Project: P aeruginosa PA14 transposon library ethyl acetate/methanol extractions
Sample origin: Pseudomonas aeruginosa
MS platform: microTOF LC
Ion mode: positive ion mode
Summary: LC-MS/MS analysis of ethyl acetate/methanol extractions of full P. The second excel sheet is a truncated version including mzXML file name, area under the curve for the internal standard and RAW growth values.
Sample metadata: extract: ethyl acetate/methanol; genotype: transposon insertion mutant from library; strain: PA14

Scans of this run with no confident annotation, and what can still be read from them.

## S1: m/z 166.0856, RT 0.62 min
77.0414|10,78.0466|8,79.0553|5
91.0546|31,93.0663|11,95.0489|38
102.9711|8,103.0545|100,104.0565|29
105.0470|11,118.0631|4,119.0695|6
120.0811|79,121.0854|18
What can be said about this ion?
Tentatively Phenylalanine, NC(Cc1ccccc1)C(=O)O or a related isomer (C9H11NO2, [M+H]+). Estimated probability 0.52.
Assigned peaks: m/z 120.0811 C8H10N+ loss of CH2O2; m/z 103.0545 C8H7+ loss of CH5NO2; m/z 95.0489 C6H7O+ loss of C3H5NO; m/z 91.0546 C7H7+ loss of C2H5NO2; m/z 79.0553 C6H7+ loss of C3H5NO2
Possible structures for C9H11NO2 [M+H]+ (probability): 35% Phenylalanine, NC(Cc1ccccc1)C(=O)O; 65% not listed

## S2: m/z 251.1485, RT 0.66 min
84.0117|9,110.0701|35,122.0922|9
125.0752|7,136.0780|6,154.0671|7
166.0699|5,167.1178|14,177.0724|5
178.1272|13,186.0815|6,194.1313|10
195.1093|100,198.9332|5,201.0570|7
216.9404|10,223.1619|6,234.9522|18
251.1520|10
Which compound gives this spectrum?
Ion formula probably C12H19N4O2+. A better scan would help confirm this. Much of the strong signal is not assigned to this ion.

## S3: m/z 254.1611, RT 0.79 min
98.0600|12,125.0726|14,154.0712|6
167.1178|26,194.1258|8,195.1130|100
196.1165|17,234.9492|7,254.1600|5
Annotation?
Tentatively Verpacamide A, NC(N)=NCCCC1NC(=O)C2CCCN2C1=O or a related isomer (C11H19N5O2, [M+H]+). Class: Carboxylic acids and derivatives. Estimated probability 0.66.
Assigned peaks: m/z 254.1600 C11H20N5O2+ (precursor); m/z 195.1130 C10H15N2O2+ loss of CH5N3; m/z 167.1178 C9H15N2O+ loss of C2H5N3O; m/z 154.0712 C5H8N5O+ loss of C6H12O; m/z 125.0726 C6H9N2O+ loss of C5H11N3O; m/z 98.0600 C5H8NO+ loss of C6H12N4O
Possible structures for C11H19N5O2 [M+H]+ (probability): 66% Verpacamide A, NC(N)=NCCCC1NC(=O)C2CCCN2C1=O; 34% not listed

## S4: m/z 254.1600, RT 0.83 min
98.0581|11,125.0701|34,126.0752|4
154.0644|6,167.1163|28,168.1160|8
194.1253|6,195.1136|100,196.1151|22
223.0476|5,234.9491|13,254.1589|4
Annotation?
Ion formula probably C11H20N5O2+. A better scan would help confirm this. Estimated probability 0.66.
Assigned peaks: m/z 254.1589 C11H20N5O2+ (precursor); m/z 195.1136 C10H15N2O2+ loss of CH5N3; m/z 125.0701 C6H9N2O+ loss of C5H11N3O
Possible structures for C11H19N5O2 [M+H]+ (probability): 27% Verpacamide A, NC(N)=NCCCC1NC(=O)C2CCCN2C1=O; 73% not listed

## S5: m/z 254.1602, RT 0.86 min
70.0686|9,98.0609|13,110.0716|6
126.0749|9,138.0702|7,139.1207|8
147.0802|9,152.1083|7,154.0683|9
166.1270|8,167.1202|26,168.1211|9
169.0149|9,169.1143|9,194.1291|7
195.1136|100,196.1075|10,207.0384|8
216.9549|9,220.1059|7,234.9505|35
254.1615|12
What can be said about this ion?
Likely formula C11H19N5O2 ([M+H]+, ion C11H20N5O2+). Estimated probability 0.75.
Assigned peaks: m/z 254.1615 C11H20N5O2+ (precursor); m/z 196.1075 C9H14N3O2+ loss of C2H6N2; m/z 195.1136 C10H15N2O2+ loss of CH5N3; m/z 194.1291 C10H16N3O+ loss of CH4N2O; m/z 152.1083 C9H14NO+ loss of C2H6N4O; m/z 110.0716 C5H8N3+ loss of C6H12N2O2; m/z 98.0609 C5H8NO+ loss of C6H12N4O
Possible structures for C11H19N5O2 [M+H]+ (probability): 38% Verpacamide A, NC(N)=NCCCC1NC(=O)C2CCCN2C1=O; 62% not listed

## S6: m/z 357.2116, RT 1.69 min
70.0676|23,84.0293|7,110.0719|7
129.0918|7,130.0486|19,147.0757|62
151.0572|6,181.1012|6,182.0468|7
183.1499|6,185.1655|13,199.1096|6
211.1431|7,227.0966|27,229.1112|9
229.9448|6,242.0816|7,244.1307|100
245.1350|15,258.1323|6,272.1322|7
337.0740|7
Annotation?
Tentatively Ile-Pro-Gln, CCC(C)C(N)C(=O)N1CCCC1C(=O)NC(CCC(N)=O)C(=O)O or a related isomer (C16H28N4O5, [M+H]+). Estimated probability 0.52.
Assigned peaks: m/z 258.1323 C12H20NO5+ loss of C4H9N3; m/z 211.1431 C11H19N2O2+ loss of C5H10N2O3; m/z 185.1655 C10H21N2O+ loss of C6H8N2O4; m/z 183.1499 C10H19N2O+ loss of C6H10N2O4; m/z 181.1012 C14H13+ loss of C2H16N4O5; m/z 147.0757 C5H11N2O3+; m/z 129.0918 C7H13O2+; m/z 110.0719 C5H8N3+
Possible structures for C16H28N4O5 [M+H]+ (probability): 38% Ile-Pro-Gln, CCC(C)C(N)C(=O)N1CCCC1C(=O)NC(CCC(N)=O)C(=O)O; 20% Leu-Pro-Gln, CC(C)CC(N)C(=O)N1CCCC1C(=O)NC(CCC(N)=O)C(=O)O; 42% not listed

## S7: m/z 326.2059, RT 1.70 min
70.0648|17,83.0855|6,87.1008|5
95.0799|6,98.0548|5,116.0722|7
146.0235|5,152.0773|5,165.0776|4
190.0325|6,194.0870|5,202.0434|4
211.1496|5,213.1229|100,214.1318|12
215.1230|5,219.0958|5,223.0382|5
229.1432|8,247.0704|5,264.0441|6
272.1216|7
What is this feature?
Ion formula probably C16H28N3O4+. Estimated probability 0.60.
Assigned peaks: m/z 229.1432 C12H21O4+ loss of C4H7N3; m/z 213.1229 C10H17N2O3+ loss of C6H11NO; m/z 116.0722 C5H10NO2+; m/z 83.0855 C6H11+; m/z 70.0648 C4H8N+
Possible structures for C16H27N3O4 [M+H]+ (probability): 38% Ile-Pro-Pro, CCC(C)C(N)C(=O)N1CCCC1C(=O)N1CCCC1C(=O)O; 15% Leu-Pro-Pro, CC(C)CC(N)C(=O)N1CCCC1C(=O)N1CCCC1C(=O)O; 47% not listed

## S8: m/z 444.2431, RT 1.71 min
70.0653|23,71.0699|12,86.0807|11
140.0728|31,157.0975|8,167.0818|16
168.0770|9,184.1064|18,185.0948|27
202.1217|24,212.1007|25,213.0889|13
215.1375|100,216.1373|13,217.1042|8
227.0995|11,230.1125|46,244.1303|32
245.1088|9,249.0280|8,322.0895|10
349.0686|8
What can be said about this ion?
Likely formula C19H33N5O7 ([M+H]+, ion C19H34N5O7+). Estimated probability 0.89.
Assigned peaks: m/z 245.1088 C5H17N4O7+ loss of C14H17N; m/z 230.1125 C9H16N3O4+; m/z 227.0995 C5H15N4O6+; m/z 216.1373 C14H18NO+; m/z 202.1217 C13H16NO+; m/z 184.1064 C8H14N3O2+; m/z 168.0770 C7H10N3O2+; m/z 167.0818 C8H11N2O2+; m/z 157.0975 C7H13N2O2+; m/z 70.0653 C4H8N+
Possible structures for C19H33N5O7 [M+H]+ (probability): 16% CC(C)C(NC(=O)C1CCCN1C(=O)C(NC(=O)C(N)CCC(N)=O)C(C)O)C(=O)O (in silico); 84% not listed

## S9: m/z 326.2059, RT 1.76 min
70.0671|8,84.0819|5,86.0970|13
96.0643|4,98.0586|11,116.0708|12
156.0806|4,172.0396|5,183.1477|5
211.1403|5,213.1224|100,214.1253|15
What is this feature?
Tentatively Ile-Pro-Pro, CCC(C)C(N)C(=O)N1CCCC1C(=O)N1CCCC1C(=O)O or a related isomer (C16H27N3O4, [M+H]+). Class: Polypeptides. Estimated probability 0.51.
Assigned peaks: m/z 213.1224 C10H17N2O3+ loss of C6H11NO; m/z 183.1477 C10H19N2O+ loss of C6H9NO3; m/z 172.0396 C10H6NO2+ loss of C6H22N2O2; m/z 156.0806 C11H10N+ loss of C5H18N2O4; m/z 116.0708 C5H10NO2+; m/z 98.0586 C5H8NO+; m/z 86.0970 C5H12N+; m/z 84.0819 C5H10N+
Possible structures for C16H27N3O4 [M+H]+ (probability): 34% Ile-Pro-Pro, CCC(C)C(N)C(=O)N1CCCC1C(=O)N1CCCC1C(=O)O; 30% Leu-Pro-Pro, CC(C)CC(N)C(=O)N1CCCC1C(=O)N1CCCC1C(=O)O; 36% not listed

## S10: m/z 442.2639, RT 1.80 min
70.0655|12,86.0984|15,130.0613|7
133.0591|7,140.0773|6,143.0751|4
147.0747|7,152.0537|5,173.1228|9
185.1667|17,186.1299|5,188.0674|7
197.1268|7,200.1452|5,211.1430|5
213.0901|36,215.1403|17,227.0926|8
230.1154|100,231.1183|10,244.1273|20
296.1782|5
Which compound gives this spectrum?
Likely formula C20H35N5O6 ([M+H]+, ion C20H36N5O6+). Estimated probability 0.74.
Assigned peaks: m/z 215.1403 C10H19N2O3+; m/z 213.0901 C14H13O2+; m/z 211.1430 C11H19N2O2+; m/z 200.1452 C14H18N+; m/z 188.0674 C6H10N3O4+; m/z 185.1667 C10H21N2O+; m/z 130.0613 C4H8N3O2+; m/z 70.0655 C4H8N+
Possible structures for C20H35N5O6 [M+H]+ (probability): 10% CCC(C)C(N)C(=O)NC(C(=O)N1CCCC1C(=O)NC(CC(N)=O)C(=O)O)C(C)C (in silico); 5% CC(C)CC(N)C(=O)NC(C(=O)N1CCCC1C(=O)NC(CC(N)=O)C(=O)O)C(C)C (in silico); 85% not listed

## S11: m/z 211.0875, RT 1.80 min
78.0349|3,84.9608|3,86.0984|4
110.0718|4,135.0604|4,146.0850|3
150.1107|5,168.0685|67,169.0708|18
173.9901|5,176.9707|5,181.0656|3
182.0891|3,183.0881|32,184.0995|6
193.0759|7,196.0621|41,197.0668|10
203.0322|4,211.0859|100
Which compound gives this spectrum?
Tentatively Pyocyanin, C[n+]1c2ccccc2nc2c([O-])cccc21 (C13H10N2O, [M+H]+). A better scan would help confirm this. Estimated probability 0.69.
Assigned peaks: m/z 211.0859 C13H11N2O+ (precursor); m/z 193.0759 C13H9N2+ loss of H2O; m/z 78.0349 C5H4N+ loss of C8H7NO
Possible structures (probability): 69% Pyocyanin, C[n+]1c2ccccc2nc2c([O-])cccc21 as [M+H]+; 8% C[n+]1c2ccccc2nc2cc(O)ccc21 as [M]+; 23% not listed

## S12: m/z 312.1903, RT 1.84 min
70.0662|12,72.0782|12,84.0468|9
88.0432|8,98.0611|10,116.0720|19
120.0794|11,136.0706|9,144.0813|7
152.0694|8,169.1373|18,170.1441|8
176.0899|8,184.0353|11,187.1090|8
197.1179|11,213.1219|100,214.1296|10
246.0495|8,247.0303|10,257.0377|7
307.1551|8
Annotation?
Tentatively Val-pro-pro, CC(C)C(N)C(=O)N1CCCC1C(=O)N1CCCC1C(=O)O or a related isomer (C15H25N3O4, [M+H]+). Estimated probability 0.68.
Assigned peaks: m/z 213.1219 C10H17N2O3+ loss of C5H9NO; m/z 197.1179 C11H17O3+ loss of C4H9N3O; m/z 187.1090 C8H15N2O3+ loss of C7H11NO; m/z 184.0353 C6H6N3O4+ loss of C9H20; m/z 176.0899 C7H14NO4+ loss of C8H12N2; m/z 152.0694 C8H10NO2+ loss of C7H16N2O2; m/z 144.0813 C10H10N+ loss of C5H16N2O4; m/z 136.0706 C3H10N3O3+ loss of C12H16O; m/z 120.0794 C8H10N+ loss of C7H16N2O4; m/z 116.0720 C5H10NO2+ loss of C10H16N2O2; m/z 98.0611 C5H8NO+; m/z 70.0662 C4H8N+
Possible structures for C15H25N3O4 [M+H]+ (probability): 68% Val-pro-pro, CC(C)C(N)C(=O)N1CCCC1C(=O)N1CCCC1C(=O)O; 32% not listed

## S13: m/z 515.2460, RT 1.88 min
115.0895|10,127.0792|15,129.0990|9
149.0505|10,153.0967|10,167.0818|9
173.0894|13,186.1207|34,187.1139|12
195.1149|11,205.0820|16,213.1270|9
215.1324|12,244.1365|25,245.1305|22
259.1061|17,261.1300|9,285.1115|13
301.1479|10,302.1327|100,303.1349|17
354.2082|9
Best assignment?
Likely formula C21H34N6O9 ([M+H]+, ion C21H35N6O9+). Class: Carboxylic acids and derivatives. A better scan would help confirm this. Estimated probability 0.93.
Assigned peaks: m/z 354.2082 C15H32NO8+ loss of C6H3N5O; m/z 213.1270 C15H17O+; m/z 187.1139 C13H15O+; m/z 167.0818 C8H11N2O2+
Possible structures for C21H34N6O9 [M+H]+ (probability): 19% CC(C)C(NC(=O)C(N)CC(N)=O)C(=O)N1CCCC1C(=O)NCC(=O)NC(CCC(=O)O)C(=O)O (in silico); 81% not listed

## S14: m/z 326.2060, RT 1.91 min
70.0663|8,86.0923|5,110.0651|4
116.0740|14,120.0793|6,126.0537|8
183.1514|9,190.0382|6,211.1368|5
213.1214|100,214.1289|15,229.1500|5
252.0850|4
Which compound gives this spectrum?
Tentatively Ile-Pro-Pro, CCC(C)C(N)C(=O)N1CCCC1C(=O)N1CCCC1C(=O)O or a related isomer (C16H27N3O4, [M+H]+). Class: Polypeptides. Estimated probability 0.51.
Assigned peaks: m/z 213.1214 C10H17N2O3+ loss of C6H11NO; m/z 126.0537 C6H8NO2+; m/z 120.0793 C8H10N+; m/z 70.0663 C4H8N+
Possible structures for C16H27N3O4 [M+H]+ (probability): 37% Ile-Pro-Pro, CCC(C)C(N)C(=O)N1CCCC1C(=O)N1CCCC1C(=O)O; 30% Leu-Pro-Pro, CC(C)CC(N)C(=O)N1CCCC1C(=O)N1CCCC1C(=O)O; 33% not listed

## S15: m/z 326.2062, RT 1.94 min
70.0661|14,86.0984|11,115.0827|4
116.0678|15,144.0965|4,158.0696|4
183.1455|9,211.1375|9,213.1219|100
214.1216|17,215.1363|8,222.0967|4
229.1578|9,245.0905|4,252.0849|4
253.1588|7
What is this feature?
Likely formula C16H27N3O4 ([M+H]+, ion C16H28N3O4+). Estimated probability 0.72.
Assigned peaks: m/z 214.1216 C14H16NO+ loss of C2H12N2O3; m/z 213.1219 C10H17N2O3+ loss of C6H11NO; m/z 158.0696 C9H8N3+ loss of C7H20O4; m/z 70.0661 C4H8N+
Possible structures for C16H27N3O4 [M+H]+ (probability): 38% Ile-Pro-Pro, CCC(C)C(N)C(=O)N1CCCC1C(=O)N1CCCC1C(=O)O; 24% Leu-Pro-Pro, CC(C)CC(N)C(=O)N1CCCC1C(=O)N1CCCC1C(=O)O; 38% not listed

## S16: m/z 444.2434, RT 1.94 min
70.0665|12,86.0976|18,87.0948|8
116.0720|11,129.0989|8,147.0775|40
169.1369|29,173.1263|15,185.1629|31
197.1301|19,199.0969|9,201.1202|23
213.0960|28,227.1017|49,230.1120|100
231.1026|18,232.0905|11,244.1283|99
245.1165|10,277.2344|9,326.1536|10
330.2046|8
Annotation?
Likely formula C19H33N5O7 ([M+H]+, ion C19H34N5O7+). A better scan would help confirm this. Estimated probability 0.76.
Assigned peaks: m/z 326.1536 C18H20N3O3+ loss of CH14N2O4; m/z 244.1283 C10H18N3O4+; m/z 231.1026 C14H15O3+; m/z 227.1017 C10H15N2O4+; m/z 147.0775 C5H11N2O3+; m/z 116.0720 C5H10NO2+; m/z 86.0976 C5H12N+; m/z 70.0665 C4H8N+
Possible structures for C19H33N5O7 [M+H]+ (probability): 10% CC(C)C(NC(=O)C1CCCN1C(=O)C(NC(=O)C(N)CCC(N)=O)C(C)O)C(=O)O (in silico); 90% not listed

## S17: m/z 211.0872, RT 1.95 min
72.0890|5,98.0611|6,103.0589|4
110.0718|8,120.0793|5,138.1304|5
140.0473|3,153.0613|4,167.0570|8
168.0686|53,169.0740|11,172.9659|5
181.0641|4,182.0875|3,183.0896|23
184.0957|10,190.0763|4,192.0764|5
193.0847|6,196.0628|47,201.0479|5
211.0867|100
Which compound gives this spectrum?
Likely Pyocyanin, C[n+]1c2ccccc2nc2c([O-])cccc21 (C13H10N2O, [M+H]+). Class: Diazanaphthalenes. Estimated probability 0.86.
Assigned peaks: m/z 211.0867 C13H11N2O+ (precursor); m/z 183.0896 C12H11N2+ loss of CO
Possible structures for C13H10N2O [M+H]+ (probability): 86% Pyocyanin, C[n+]1c2ccccc2nc2c([O-])cccc21; 14% not listed

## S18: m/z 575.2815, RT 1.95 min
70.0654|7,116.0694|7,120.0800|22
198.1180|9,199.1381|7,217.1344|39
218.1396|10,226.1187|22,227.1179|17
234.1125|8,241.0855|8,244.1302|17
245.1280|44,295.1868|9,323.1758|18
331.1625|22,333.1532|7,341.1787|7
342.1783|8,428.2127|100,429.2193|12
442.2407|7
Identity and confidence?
Ion formula probably C27H39N6O8+. Estimated probability 0.58.
Assigned peaks: m/z 245.1280 C14H17N2O2+; m/z 234.1125 C13H16NO3+; m/z 227.1179 C14H15N2O+; m/z 226.1187 C10H16N3O3+; m/z 217.1344 C13H17N2O+; m/z 120.0800 C8H10N+; m/z 70.0654 C4H8N+
Possible structures for C27H38N6O8 [M+H]+ (probability): 31% NC(=O)CCC(NC(=O)C1CCCN1C(=O)C1CCCN1C(=O)C(N)Cc1ccccc1)C(=O)NC(CO)C(=O)O; 69% not listed

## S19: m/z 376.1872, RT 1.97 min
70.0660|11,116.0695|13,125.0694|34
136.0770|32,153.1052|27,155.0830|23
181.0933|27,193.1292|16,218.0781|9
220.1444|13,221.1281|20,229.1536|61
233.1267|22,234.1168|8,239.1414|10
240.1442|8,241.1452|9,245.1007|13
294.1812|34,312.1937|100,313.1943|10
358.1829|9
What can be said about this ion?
Ion formula probably C19H26N3O5+. A better scan would help confirm this. Estimated probability 0.65.
Assigned peaks: m/z 294.1812 C15H24N3O3+ loss of C4H2O2; m/z 241.1452 C13H21O4+ loss of C6H5N3O; m/z 233.1267 C13H17N2O2+ loss of C6H9NO3; m/z 229.1536 C11H21N2O3+ loss of C8H5NO2; m/z 221.1281 C12H17N2O2+ loss of C7H9NO3; m/z 220.1444 C12H18N3O+ loss of C7H8O4; m/z 218.0781 C7H12N3O5+ loss of C12H14; m/z 155.0830 C7H11N2O2+; m/z 136.0770 C8H10NO+; m/z 125.0694 C6H9N2O+; m/z 116.0695 C5H10NO2+; m/z 70.0660 C4H8N+
Possible structures for C19H25N3O5 [M+H]+ (probability): 24% Pro-Tyr-Pro, O=C(NC(Cc1ccc(O)cc1)C(=O)N1CCCC1C(=O)O)C1CCCN1; 76% not listed

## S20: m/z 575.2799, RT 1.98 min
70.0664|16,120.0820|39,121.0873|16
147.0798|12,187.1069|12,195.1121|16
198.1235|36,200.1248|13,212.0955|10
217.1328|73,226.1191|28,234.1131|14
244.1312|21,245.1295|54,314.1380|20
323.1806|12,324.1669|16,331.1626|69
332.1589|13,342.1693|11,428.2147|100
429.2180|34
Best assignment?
[M+H]+ of C27H38N6O8; probably NC(=O)CCC(NC(=O)C1CCCN1C(=O)C1CCCN1C(=O)C(N)Cc1ccccc1)C(=O)NC(CO)C(=O)O or a near isomer. Class: Polypeptides. Estimated probability 0.72.
Assigned peaks: m/z 234.1131 C13H16NO3+; m/z 226.1191 C10H16N3O3+; m/z 217.1328 C13H17N2O+; m/z 198.1235 C9H16N3O2+; m/z 195.1121 C10H15N2O2+; m/z 187.1069 C8H15N2O3+; m/z 147.0798 C10H11O+; m/z 120.0820 C8H10N+; m/z 70.0664 C4H8N+
Possible structures for C27H38N6O8 [M+H]+ (probability): 72% NC(=O)CCC(NC(=O)C1CCCN1C(=O)C1CCCN1C(=O)C(N)Cc1ccccc1)C(=O)NC(CO)C(=O)O; 28% not listed

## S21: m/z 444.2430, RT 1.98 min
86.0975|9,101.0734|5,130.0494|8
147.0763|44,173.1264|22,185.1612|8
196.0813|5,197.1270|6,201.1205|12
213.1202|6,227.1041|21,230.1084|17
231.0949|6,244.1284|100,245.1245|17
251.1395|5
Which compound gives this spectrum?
Ion formula probably C19H34N5O7+. A better scan would help confirm this. Estimated probability 0.57.
Assigned peaks: m/z 251.1395 C13H19N2O3+ loss of C6H15N3O4; m/z 245.1245 C9H17N4O4+ loss of C10H17NO3; m/z 244.1284 C10H18N3O4+; m/z 213.1202 C5H17N4O5+; m/z 147.0763 C5H11N2O3+; m/z 130.0494 C5H8NO3+; m/z 86.0975 C5H12N+

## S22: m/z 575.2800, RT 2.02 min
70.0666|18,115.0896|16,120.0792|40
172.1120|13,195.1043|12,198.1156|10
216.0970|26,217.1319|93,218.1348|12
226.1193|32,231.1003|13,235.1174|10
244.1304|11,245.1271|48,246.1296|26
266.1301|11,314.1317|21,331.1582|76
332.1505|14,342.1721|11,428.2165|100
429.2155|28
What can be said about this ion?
[M+H]+ of C27H38N6O8; probably NC(=O)CCC(NC(=O)C1CCCN1C(=O)C1CCCN1C(=O)C(N)Cc1ccccc1)C(=O)NC(CO)C(=O)O or a near isomer. Class: Polypeptides. Estimated probability 0.73.
Assigned peaks: m/z 429.2155 C22H29N4O5+ loss of C5H10N2O3; m/z 342.1721 C20H24NO4+; m/z 332.1505 C18H22NO5+; m/z 266.1301 C16H16N3O+; m/z 246.1296 C18H16N+; m/z 226.1193 C10H16N3O3+; m/z 216.0970 C8H14N3O4+; m/z 172.1120 C12H14N+; m/z 120.0792 C8H10N+; m/z 70.0666 C4H8N+
Possible structures for C27H38N6O8 [M+H]+ (probability): 73% NC(=O)CCC(NC(=O)C1CCCN1C(=O)C1CCCN1C(=O)C(N)Cc1ccccc1)C(=O)NC(CO)C(=O)O; 27% not listed
